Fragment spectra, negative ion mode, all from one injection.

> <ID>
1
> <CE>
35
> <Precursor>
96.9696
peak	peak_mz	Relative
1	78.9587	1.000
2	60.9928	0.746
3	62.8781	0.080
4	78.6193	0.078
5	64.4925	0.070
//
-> Ion formula probably CH2ClO3-. This scan alone may not settle the call. Retention time: 668 s.
Chance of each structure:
chloromethanetriol, OC(O)(O)Cl as [M-H]-: 21%
Carbonic acid, O=C(O)O as [M+Cl]-: 4%
none of these: 75%
Peak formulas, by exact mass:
60.9928 CHO3- (HCl lost)
78.9587 CClO2- (H2O lost)

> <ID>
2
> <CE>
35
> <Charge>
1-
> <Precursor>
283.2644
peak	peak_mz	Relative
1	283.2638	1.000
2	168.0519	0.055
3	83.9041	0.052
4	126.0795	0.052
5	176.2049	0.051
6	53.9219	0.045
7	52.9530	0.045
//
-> Ion formula probably C18H35O2-. Retention time: 668 s.

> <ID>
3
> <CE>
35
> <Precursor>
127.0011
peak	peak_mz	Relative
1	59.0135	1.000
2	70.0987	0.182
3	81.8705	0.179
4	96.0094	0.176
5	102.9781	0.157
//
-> Ion formula probably C3H4NaO4-. This ion alone may not settle the call. Retention time: 669 s.
Peak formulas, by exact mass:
59.0135 C2H3O2- (CHNaO2 lost)

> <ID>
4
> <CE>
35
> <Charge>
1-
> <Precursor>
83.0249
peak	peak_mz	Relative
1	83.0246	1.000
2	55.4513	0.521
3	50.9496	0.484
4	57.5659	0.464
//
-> Ion formula probably C3H3N2O-. This scan alone may not settle the call. Some main peaks are unassigned, so the spectrum may be mixed. Retention time: 670 s.

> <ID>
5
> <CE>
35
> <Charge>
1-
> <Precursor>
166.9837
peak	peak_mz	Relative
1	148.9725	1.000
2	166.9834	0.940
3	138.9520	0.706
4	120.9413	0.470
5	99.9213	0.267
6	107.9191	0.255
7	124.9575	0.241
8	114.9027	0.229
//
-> Reads as inorganic or metal-containing ion. This scan alone may not settle the call. Retention time: 670 s.

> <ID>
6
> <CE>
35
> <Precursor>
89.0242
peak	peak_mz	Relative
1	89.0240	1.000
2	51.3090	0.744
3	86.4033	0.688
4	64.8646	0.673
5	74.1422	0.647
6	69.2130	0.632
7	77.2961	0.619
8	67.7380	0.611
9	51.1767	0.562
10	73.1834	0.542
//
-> Ion formula probably C3H5O3-. This scan alone may not settle the call. Some main peaks are unassigned, so the spectrum may be mixed. Retention time: 670 s.

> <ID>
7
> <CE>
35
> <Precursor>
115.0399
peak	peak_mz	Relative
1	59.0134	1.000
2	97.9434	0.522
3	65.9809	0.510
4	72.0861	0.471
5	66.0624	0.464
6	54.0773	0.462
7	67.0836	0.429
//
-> The ion is C5H7O3-. This scan alone may not settle the call. Some main peaks are unassigned, so the spectrum may be mixed. The spectrum may be mixed. Retention time: 671 s.

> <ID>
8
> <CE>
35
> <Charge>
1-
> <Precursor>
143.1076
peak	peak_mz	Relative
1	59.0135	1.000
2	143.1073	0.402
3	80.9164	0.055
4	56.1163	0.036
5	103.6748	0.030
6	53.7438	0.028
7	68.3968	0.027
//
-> Likely formula C8H16O2 ([M-H]-, ion C8H15O2-). Retention time: 671 s.
Chance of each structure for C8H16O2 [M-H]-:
octanoate, CCCCCCCC(=O)O: 27%
Hexyl acetate, CCCCCCOC(C)=O: 6%
none of these: 67%
Peak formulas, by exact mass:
59.0135 C2H3O2- (C6H12 lost)
143.1073 C8H15O2- precursor

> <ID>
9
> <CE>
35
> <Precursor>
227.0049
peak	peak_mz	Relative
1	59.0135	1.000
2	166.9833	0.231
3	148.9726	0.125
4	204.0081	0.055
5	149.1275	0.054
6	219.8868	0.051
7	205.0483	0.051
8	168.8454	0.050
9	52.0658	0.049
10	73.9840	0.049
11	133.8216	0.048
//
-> Neutral losses: C2H4O2 to 166.9833. Retention time: 671 s.

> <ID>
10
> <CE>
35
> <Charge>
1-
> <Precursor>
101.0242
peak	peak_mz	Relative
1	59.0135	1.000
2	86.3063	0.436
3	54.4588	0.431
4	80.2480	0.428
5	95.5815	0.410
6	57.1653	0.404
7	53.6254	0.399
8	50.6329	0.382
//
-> The ion is C4H5O3-. This scan alone may not settle the call. Some main peaks are unassigned, so the spectrum may be mixed. Retention time: 672 s.

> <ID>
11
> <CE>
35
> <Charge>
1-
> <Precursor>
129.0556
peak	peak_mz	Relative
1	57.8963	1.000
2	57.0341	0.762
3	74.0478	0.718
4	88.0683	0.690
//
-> Ion formula probably C6H9O3-. This scan alone may not settle the call. Some main peaks are unassigned, so the spectrum may be mixed. Retention time: 672 s.

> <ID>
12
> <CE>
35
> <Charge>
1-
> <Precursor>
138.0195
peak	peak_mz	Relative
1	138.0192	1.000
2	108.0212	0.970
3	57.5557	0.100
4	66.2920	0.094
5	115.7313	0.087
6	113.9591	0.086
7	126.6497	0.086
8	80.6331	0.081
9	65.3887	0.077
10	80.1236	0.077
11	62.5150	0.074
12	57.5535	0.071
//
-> The ion is C6H4NO3-. This scan alone may not settle the call. Retention time: 673 s.

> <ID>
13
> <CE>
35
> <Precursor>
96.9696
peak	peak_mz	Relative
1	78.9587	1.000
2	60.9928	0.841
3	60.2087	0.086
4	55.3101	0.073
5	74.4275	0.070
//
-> Ion formula probably CH2ClO3-. This scan alone may not settle the call. Retention time: 673 s.
Chance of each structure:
chloromethanetriol, OC(O)(O)Cl as [M-H]-: 21%
Carbonic acid, O=C(O)O as [M+Cl]-: 4%
none of these: 75%
Peak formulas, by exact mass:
60.9928 CHO3- (HCl lost)
78.9587 CClO2- (H2O lost)

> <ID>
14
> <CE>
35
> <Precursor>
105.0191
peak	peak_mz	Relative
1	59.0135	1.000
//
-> Ion formula probably C3H5O4-. This scan alone may not settle the call. Retention time: 674 s.
Peak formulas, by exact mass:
59.0135 C2H3O2- (CH2O2 lost)

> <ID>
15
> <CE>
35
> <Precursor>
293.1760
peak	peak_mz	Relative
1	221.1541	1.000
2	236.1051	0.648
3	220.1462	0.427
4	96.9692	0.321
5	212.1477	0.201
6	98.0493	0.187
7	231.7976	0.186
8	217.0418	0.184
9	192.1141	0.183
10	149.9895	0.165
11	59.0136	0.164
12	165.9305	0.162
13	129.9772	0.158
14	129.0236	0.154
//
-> The ion is C17H25O4-. This scan alone may not settle the call. Retention time: 674 s.
Peak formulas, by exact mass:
59.0136 C2H3O2-
192.1141 C12H16O2-•
220.1462 C14H20O2-•
221.1541 C14H21O2- (C3H4O2 lost)
236.1051 C13H16O4-•

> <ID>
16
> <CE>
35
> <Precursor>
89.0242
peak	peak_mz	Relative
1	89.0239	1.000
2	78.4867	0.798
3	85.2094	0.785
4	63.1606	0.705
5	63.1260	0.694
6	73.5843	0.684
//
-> Ion formula probably C3H5O3-. This scan alone may not settle the call. Some main peaks are unassigned, so the spectrum may be mixed. Retention time: 675 s.

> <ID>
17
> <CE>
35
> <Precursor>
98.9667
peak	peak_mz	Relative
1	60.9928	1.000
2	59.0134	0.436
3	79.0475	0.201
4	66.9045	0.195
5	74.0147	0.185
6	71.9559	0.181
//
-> Neutral losses: HCN to 71.9559. Retention time: 675 s.

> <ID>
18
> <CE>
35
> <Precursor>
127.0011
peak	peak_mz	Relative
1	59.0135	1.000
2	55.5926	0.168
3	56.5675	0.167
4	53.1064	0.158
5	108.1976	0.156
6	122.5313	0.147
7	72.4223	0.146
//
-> The ion is C3H4NaO4-. This ion alone may not settle the call. Retention time: 676 s.
Peak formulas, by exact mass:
59.0135 C2H3O2- (CHNaO2 lost)

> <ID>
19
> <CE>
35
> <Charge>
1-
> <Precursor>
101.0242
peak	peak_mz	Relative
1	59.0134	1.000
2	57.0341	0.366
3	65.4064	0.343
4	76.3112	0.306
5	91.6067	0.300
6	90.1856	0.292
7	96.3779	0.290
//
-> Ion formula probably C4H5O3-. Some main peaks are unassigned, so the spectrum may be mixed. Retention time: 677 s.

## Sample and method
Sample origin: Vibrio cholerae
Mass spectrometer: Thermo Fusion Orbitrap
Method: hilic neg
Material: bacterial cells
Strain: N16961 background
Genotype: wild type
Sample: sample source: Bacterial origin
Data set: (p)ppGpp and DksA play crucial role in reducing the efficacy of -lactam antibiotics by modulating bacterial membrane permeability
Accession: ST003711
